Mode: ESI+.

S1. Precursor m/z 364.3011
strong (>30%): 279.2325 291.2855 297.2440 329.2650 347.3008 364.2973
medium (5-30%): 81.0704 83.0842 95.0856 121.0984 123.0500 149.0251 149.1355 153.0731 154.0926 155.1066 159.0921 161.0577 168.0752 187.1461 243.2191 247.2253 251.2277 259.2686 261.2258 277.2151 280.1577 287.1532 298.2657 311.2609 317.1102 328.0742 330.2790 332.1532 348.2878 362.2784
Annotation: Precursor loses H2O + NH3 to 329.2650. Low-mass fragments fit 95.0856 C7H11+, 81.0704 C6H9+. RT 327 s.

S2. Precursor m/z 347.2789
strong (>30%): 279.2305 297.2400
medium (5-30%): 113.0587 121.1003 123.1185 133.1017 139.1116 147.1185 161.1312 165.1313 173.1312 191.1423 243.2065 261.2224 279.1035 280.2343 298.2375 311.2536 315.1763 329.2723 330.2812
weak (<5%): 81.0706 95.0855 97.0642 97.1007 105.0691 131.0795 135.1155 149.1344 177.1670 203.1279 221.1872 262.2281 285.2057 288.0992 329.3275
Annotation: C19H39O5+; most likely C19H38O5 as [M+H]+. No structure assigned. This scan alone may not settle the call. Confidence 0.78. RT 325 s.
Peaks: m/z 81.0706 C6H9+; m/z 95.0855 C7H11+; m/z 105.0691 C8H9+; m/z 113.0587 C6H9O2+; m/z 121.1003 C9H13+; m/z 133.1017 C10H13+; m/z 139.1116 C9H15O+; m/z 173.1312 C13H17+; m/z 203.1279 C10H19O4+; m/z 261.2224 C18H29O+ loss of CH10O4; m/z 279.2305 C18H31O2+ loss of CH8O3
Possible structures for C19H38O5 [M+H]+ (probability): methyl 9,10,18-trihydroxyoctadecanoate, COC(=O)CCCCCCCC(O)C(O)CCCCCCCCO (0.09); methyl 9,10,12-trihydroxyoctadecanoate, CCCCCCC(O)CC(O)C(O)CCCCCCCC(=O)OC (0.07); methyl 11,12,13-trihydroxyoctadecanoate, CCCCCC(O)C(O)C(O)CCCCCCCCCC(=O)OC (0.07); methyl (9S,12S,13S)-9,12,13-trihydroxyoctadecanoate, CCCCCC(O)C(O)CCC(O)CCCCCCCC(=O)OC (0.04); other (0.73)

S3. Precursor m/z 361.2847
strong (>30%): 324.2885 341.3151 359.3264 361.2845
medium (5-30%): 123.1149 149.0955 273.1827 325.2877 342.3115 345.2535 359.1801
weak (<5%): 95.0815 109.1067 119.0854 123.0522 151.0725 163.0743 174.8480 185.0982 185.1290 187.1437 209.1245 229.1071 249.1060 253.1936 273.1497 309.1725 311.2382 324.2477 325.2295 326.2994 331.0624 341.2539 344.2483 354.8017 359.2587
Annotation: Best ion formula, uncertain: C22H37N2O2+. This ion alone may not settle the call. Much of the strong signal is not assigned to this ion. RT 292 s.

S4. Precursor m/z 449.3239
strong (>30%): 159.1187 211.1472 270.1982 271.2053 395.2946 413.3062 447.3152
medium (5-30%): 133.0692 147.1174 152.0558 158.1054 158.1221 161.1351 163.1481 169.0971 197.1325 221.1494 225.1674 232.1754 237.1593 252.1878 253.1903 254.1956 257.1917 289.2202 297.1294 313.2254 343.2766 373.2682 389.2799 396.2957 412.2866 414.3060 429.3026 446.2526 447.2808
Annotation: Best ion formula, uncertain: C27H45O5+. Much of the strong signal is not assigned to this ion. RT 307 s.

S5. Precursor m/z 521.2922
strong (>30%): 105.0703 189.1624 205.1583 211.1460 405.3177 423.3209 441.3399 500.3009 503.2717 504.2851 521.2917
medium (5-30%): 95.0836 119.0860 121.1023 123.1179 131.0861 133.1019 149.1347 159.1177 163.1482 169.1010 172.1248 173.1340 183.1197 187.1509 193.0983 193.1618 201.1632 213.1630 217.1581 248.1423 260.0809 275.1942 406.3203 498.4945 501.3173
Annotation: Low-mass fragments fit 163.1482 C12H19+, 159.1177 C12H15+, 133.1019 C10H13+, 131.0861 C10H11+, 123.1179 C9H15+, 121.1023 C9H13+, 119.0860 C9H11+, 105.0703 C8H9+. RT 300 s.

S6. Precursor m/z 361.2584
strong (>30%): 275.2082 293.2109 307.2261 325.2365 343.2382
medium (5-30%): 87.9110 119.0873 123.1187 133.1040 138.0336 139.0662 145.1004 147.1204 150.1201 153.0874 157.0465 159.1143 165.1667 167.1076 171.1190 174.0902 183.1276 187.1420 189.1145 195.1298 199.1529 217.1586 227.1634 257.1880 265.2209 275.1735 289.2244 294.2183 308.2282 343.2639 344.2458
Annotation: Precursor loses 2 H2O to 325.2365, 3 H2O to 307.2261. RT 317 s.

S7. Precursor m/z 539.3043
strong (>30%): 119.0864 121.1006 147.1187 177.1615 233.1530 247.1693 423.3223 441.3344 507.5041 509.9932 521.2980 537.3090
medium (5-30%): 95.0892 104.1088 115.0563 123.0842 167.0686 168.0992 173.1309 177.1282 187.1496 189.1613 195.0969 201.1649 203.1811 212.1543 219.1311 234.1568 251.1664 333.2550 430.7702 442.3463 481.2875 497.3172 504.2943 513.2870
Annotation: Best ion formula, uncertain: C29H47O7S+. RT 321 s.

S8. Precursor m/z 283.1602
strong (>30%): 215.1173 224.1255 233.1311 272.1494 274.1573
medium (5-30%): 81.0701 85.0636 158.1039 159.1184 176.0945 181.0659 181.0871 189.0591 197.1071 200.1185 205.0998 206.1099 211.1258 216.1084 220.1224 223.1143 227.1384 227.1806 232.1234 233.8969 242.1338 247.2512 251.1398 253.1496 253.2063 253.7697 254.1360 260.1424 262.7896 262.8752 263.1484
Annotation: Precursor loses CH2O to 253.1496. Low-mass fragments fit 81.0701 C6H9+. RT 295 s.

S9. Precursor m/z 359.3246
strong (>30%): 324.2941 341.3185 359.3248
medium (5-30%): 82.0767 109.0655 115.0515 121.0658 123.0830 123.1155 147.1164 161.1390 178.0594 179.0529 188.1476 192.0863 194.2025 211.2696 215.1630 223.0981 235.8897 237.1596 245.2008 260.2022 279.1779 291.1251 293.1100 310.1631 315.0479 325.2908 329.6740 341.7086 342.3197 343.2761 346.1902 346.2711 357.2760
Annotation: Best ion formula, uncertain: C20H43N2O3+. This scan alone may not settle the call. Much of the strong signal is not assigned to this ion. RT 302 s.

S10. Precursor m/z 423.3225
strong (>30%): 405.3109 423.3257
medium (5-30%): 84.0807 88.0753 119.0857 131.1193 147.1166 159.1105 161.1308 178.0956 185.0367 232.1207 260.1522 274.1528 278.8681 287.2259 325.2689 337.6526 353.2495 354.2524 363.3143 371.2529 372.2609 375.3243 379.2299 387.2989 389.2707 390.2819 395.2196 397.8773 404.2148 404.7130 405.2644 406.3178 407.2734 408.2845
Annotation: Precursor loses H2O to 405.3109. Low-mass fragments fit 131.1193 C6H15N2O+, 119.0857 C9H11+, 88.0753 C4H10NO+, 84.0807 C5H10N+. RT 311 s.

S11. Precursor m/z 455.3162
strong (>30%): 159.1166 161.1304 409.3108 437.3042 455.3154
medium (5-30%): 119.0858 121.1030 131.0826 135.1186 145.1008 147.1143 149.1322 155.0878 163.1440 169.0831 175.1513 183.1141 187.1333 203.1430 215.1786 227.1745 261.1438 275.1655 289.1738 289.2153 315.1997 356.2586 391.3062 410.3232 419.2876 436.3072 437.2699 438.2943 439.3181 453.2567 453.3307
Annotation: Best ion formula, uncertain: C29H43O4+. RT 317 s.

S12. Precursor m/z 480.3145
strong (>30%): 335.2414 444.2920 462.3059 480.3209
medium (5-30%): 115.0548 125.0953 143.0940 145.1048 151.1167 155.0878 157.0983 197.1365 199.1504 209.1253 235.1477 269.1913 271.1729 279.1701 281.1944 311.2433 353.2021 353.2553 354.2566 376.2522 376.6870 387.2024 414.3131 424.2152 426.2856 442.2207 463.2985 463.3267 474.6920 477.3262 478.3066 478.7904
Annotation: Precursor loses H2O to 462.3059, 2 H2O to 444.2920, 3 H2O to 426.2856. Low-mass fragments fit 115.0548 C9H7+. RT 307 s.

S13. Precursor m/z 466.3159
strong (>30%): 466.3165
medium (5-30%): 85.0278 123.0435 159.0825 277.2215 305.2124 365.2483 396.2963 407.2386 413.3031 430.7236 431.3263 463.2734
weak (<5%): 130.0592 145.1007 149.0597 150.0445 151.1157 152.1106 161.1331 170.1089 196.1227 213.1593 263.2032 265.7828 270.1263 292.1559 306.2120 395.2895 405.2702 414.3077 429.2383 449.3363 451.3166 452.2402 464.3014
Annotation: Best ion formula, uncertain: C26H44NO6+. RT 307 s.

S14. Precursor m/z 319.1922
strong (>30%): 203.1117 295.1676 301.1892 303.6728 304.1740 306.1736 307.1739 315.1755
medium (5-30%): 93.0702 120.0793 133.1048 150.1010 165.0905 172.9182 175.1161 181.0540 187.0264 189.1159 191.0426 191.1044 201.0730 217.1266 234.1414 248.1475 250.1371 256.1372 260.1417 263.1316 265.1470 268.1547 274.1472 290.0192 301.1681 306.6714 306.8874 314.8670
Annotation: Precursor loses C4H8 to 263.1316. Low-mass fragments fit 93.0702 C7H9+. RT 314 s.

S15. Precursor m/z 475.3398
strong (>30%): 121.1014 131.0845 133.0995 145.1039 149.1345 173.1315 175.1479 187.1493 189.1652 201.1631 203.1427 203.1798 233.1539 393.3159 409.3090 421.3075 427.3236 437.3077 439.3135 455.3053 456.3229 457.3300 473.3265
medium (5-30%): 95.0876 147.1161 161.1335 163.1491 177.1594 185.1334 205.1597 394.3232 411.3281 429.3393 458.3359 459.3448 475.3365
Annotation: C29H47O5+; most likely C29H46O5 as [M+H]+. No structure assigned. Confidence 0.84. RT 320 s.
Peaks: m/z 121.1014 C9H13+; m/z 131.0845 C10H11+; m/z 147.1161 C11H15+; m/z 161.1335 C12H17+; m/z 163.1491 C12H19+; m/z 173.1315 C13H17+; m/z 175.1479 C13H19+; m/z 185.1334 C14H17+; m/z 187.1493 C14H19+; m/z 189.1652 C14H21+; m/z 201.1631 C15H21+; m/z 203.1427 C14H19O+; m/z 203.1798 C15H23+; m/z 205.1597 C14H21O+; m/z 233.1539 C15H21O2+; m/z 393.3159 C28H41O+ loss of CH6O4; m/z 409.3090 C28H41O2+ loss of CH6O3; m/z 411.3281 C28H43O2+ loss of CH2O2 + H2O; m/z 421.3075 C29H41O2+ loss of 3 H2O; m/z 427.3236 C28H43O3+ loss of CH4O2; m/z 429.3393 C28H45O3+ loss of CH2O2; m/z 457.3300 C29H45O4+ loss of H2O

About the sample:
Source: Mus musculus
MS platform: Bruker impact HD (Q-TOF)
Preparation in this study: Tissue and biofluid extracts analysed by LC-MS/MS on a Bruker impact HD Q-TOF.
Study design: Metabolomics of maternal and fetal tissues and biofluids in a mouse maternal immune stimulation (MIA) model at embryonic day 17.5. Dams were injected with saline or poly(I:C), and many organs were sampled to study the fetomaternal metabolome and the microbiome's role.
Treatment: poly(I:C) (maternal immune stimulation)
Time: embryonic day 17.5
Title: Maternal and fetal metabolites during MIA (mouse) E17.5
